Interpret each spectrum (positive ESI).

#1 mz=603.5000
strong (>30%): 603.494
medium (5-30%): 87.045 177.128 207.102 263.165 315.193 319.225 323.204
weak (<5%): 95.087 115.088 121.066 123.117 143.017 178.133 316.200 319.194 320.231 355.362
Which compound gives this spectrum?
By mass alone: 123.117 C9H15+, 87.045 C4H7O2+. Retention 7.3 min.

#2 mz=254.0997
strong (>30%): 87.045 [C4H7O2+ (C6H10NNaO3 lost)] 172.097 [C8H14NO3+ (C2H3NaO2 lost)]
medium (5-30%): 173.100 186.112 [C9H16NO3+ (CHNaO2 lost)] 194.079 [C8H13NNaO3+ (C2H4O2 lost)] 254.099 [precursor]
weak (<5%): 86.061 88.048 101.060 [C5H9O2+ (C5H8NNaO3 lost)]
Which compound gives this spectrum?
[M+Na]+ of C10H17NO5; best candidate, uncertain: 2-[acetyl(2-acetyloxyethyl)amino]ethyl acetate, CC(=O)OCCN(CCOC(C)=O)C(C)=O. Likely class: Carboxylic acids and derivatives. (p = 0.65). Retention 7.3 min.
Ranked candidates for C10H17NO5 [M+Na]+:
  2-[acetyl(2-acetyloxyethyl)amino]ethyl acetate, CC(=O)OCCN(CCOC(C)=O)C(C)=O, p=65%
  none of these, p=35%

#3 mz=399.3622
strong (>30%): 97.065 [C6H9O+] 109.065 [C7H9O+] 399.362 [precursor]
medium (5-30%): 81.071 83.050 [C5H7O+] 83.087 95.086 [C7H11+] 98.070 109.102 [C8H13+] 110.070 123.081 [C8H11O+] 381.359
weak (<5%): 97.102 123.118 135.118 145.103 149.134 382.359
What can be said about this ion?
[M+H]+ of C28H46O; best candidate, uncertain: campest-4-en-3-one, CC(C)C(C)CCC(C)C1CCC2C3CCC4=CC(=O)CCC4(C)C3CCC12C. Likely class: Steroids and steroid derivatives. (p = 0.70). Retention 7.3 min.
Ranked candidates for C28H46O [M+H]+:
  campest-4-en-3-one, CC(C)C(C)CCC(C)C1CCC2C3CCC4=CC(=O)CCC4(C)C3CCC12C, p=70%
  CCC(C)CCCC(C)C1CCC2C3CCC4=CC(=O)CCC4(C)C3CCC12C, p=3%
  none of these, p=27%

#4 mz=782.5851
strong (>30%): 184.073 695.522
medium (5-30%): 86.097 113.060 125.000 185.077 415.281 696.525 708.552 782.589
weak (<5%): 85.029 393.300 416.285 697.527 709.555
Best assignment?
By mass alone: 113.060 C6H9O2+, 86.097 C5H12N+. Retention 7.3 min.

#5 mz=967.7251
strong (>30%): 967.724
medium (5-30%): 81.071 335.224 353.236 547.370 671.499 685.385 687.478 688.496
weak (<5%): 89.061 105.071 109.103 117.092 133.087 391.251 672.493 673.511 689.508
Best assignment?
By mass alone: 133.087 C6H13O3+. Retention 7.3 min.

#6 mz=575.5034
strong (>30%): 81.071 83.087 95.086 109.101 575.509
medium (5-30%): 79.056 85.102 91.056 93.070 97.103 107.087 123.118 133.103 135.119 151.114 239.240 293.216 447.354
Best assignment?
By mass alone: 109.101 C8H13+, 95.086 C7H11+, 93.070 C7H9+, 85.102 C6H13+, 81.071 C6H9+. Candidate ion formulas, none certain: C37H67O4+ (score 0.26, explains 37%). Retention 7.3 min.

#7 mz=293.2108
strong (>30%): 151.112 [C10H15O+ (C8H14O2 lost)]
medium (5-30%): 81.070 [C6H9+] 87.045 [C4H7O2+] 95.050 [C6H7O+ (C12H22O2 lost)] 95.086 [C7H11+ (C11H18O3 lost)] 99.082 152.117 172.097 177.128 [C12H17O+ (C6H12O2 lost)] 254.104
weak (<5%): 81.035 90.978 93.072 109.103 113.061 159.119 275.205 277.219
What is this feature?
Ion formula C18H29O3+; adduct and structure open. This scan alone may not settle the call. (p = 0.98). Retention 7.3 min.

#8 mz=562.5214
strong (>30%): 262.253 [C18H32N+]
medium (5-30%): 94.066 [C6H8N+] 250.253 [C17H32N+] 263.256 280.263 [C18H34NO+] 544.509 [C36H66NO2+ (H2O lost)]
weak (<5%): 79.055 81.071 [C6H9+] 82.066 91.056 93.070 95.086 [C7H11+] 109.102 119.087 121.101 262.227 281.267 545.513
What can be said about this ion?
Tentatively the lipid Cer 36:3;O2 (C36H67NO3, [M+H]+). (p = 0.61). Retention 7.3 min.

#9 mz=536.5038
strong (>30%): 262.253 [C18H32N+]
medium (5-30%): 94.066 [C6H8N+] 250.257 263.256 280.263 [C18H34NO+] 518.493 [C34H64NO2+ (H2O lost)]
weak (<5%): 81.071 91.056 93.070 95.086 105.071 109.103 112.087 121.101 133.103 256.267 281.266 519.496
What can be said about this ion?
Likely formula C34H65NO3 ([M+H]+, ion C34H66NO3+). Likely class: Sphingolipids. This scan alone may not settle the call. (p = 0.93). Retention 7.3 min.

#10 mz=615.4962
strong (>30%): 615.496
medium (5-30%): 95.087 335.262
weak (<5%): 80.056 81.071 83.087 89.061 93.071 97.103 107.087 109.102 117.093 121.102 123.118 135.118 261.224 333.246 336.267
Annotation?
By mass alone: 135.118 C10H15+, 93.071 C7H9+. Retention 7.3 min.

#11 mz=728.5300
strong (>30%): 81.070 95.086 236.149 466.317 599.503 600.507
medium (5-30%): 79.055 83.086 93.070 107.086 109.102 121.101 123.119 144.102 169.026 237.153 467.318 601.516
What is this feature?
By mass alone: 121.101 C9H13+, 109.102 C8H13+, 107.086 C8H11+, 95.086 C7H11+, 93.070 C7H9+, 83.086 C6H11+, 81.070 C6H9+, 79.055 C6H7+. Retention 7.3 min.

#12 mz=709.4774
strong (>30%): 134.982 [CH5NaO4P+] 597.485 598.489 709.476 [precursor]
medium (5-30%): 81.070 [C6H9+] 95.086 [C7H11+] 109.102 [C8H13+] 309.279 310.282 453.238 [C22H39NaO6P+] 575.503 576.507 599.496
weak (<5%): 79.055 83.086 [C6H11+] 85.102 [C6H13+] 123.117 [C9H15+] 236.150
Which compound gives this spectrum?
Tentatively CCCCCC=CCC=CCCCCCCCCCC(=O)OC(COC(=O)CCCCCCCCCCCCC)COP(=O)(O)OC or a related isomer (C38H71O8P, [M+Na]+). Likely class: Glycerophospholipids. (p = 0.52). Retention 7.4 min.
Ranked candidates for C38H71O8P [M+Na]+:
  CCCCCC=CCC=CCCCCCCCC(=O)OC(COC(=O)CCCCCCCCCCCCCCC)COP(=O)(O)OC, p=21%
  CCCC=CCC=CCCCCCCCC(=O)OC(COC(=O)CCCCCCCCCCCCCCCCC)COP(=O)(O)OC, p=4%
  CCCCCC=CCC=CCCCCCCCCCC(=O)OC(COC(=O)CCCCCCCCCCCCC)COP(=O)(O)OC, p=3%
  CCCCCCC=CCC=CCCCCCCCC(=O)OC(COC(=O)CCCCCCCCCCCCCC)COP(=O)(O)OC, p=3%
  none of these, p=69%

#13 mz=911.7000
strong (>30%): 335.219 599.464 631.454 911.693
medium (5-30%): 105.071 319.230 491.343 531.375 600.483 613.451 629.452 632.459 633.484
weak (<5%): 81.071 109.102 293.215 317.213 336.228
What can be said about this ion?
By mass alone: 105.071 C8H9+. Retention 7.3 min.

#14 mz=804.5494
strong (>30%): 86.097 [C5H12N+] 146.982 [C2H5NaO4P+] 621.486
medium (5-30%): 81.070 [C6H9+] 95.086 [C7H11+] 109.101 [C8H13+] 236.149 [C10H22NO5+] 622.490 623.498 745.477 [C41H71NaO8P+ (C3H9N lost)] 746.479 804.550 [precursor]
weak (<5%): 93.071 465.247 504.342 599.503 600.518 747.503
What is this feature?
Tentatively the lipid PC 36:4 (C44H80NO8P, [M+Na]+). (p = 0.59). Retention 7.3 min.

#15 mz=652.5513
strong (>30%): 81.070 [C6H9+] 95.086 [C7H11+] 109.101 [C8H13+] 339.289 [C21H39O3+] 353.268 [C21H37O4+]
medium (5-30%): 83.086 [C6H11+] 93.070 [C7H9+] 97.102 [C7H13+] 107.086 [C8H11+] 121.101 [C9H13+] 135.117 [C10H15+] 149.132 [C11H17+] 261.221 [C18H29O+] 279.231 [C18H31O2+] 335.258 [C21H35O3+] 340.293 341.304 [C21H41O3+] 617.514 [C39H69O5+ (H2O + NH3 lost)]
Which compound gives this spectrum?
Ion formula probably C39H74NO6+. Retention 7.3 min.

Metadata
Sample origin: Zea mays
Mass spectrometer: Q-Exactive
Health: healthy
Method: Q-Exactive LC-MS/MS
Title: 3D-Maize I
